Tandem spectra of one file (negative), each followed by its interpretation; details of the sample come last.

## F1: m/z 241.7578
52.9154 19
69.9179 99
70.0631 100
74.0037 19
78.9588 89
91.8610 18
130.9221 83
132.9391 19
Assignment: Reads as inorganic or metal-containing ion. Estimated probability 0.65.

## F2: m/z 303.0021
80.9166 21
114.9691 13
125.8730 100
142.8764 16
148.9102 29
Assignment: Reads as inorganic or metal-containing ion. Estimated probability 0.65.

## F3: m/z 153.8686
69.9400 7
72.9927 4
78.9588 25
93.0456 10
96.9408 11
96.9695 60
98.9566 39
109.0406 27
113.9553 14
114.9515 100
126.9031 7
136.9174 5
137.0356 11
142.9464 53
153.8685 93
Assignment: Reads as inorganic or metal-containing ion. Estimated probability 0.80.

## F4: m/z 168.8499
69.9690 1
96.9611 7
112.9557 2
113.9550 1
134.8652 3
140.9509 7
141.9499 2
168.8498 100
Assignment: Reads as inorganic or metal-containing ion. Estimated probability 0.65.

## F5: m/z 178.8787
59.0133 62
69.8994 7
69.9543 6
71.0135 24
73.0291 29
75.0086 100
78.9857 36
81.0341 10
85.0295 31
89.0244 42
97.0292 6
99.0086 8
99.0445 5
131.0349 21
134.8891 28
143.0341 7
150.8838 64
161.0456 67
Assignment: Precursor loses CO to 150.8838, CO2 to 134.8891.

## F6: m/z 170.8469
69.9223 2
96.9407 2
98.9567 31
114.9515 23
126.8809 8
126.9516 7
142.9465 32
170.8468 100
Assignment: Reads as inorganic or metal-containing ion. Estimated probability 0.80.

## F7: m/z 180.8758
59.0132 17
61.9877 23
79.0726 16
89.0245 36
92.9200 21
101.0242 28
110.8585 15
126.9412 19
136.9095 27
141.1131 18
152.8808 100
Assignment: Precursor loses CO to 152.8808.

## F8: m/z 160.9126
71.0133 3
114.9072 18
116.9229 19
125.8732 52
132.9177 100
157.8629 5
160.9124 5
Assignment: Reads as inorganic or metal-containing ion. Estimated probability 0.80.
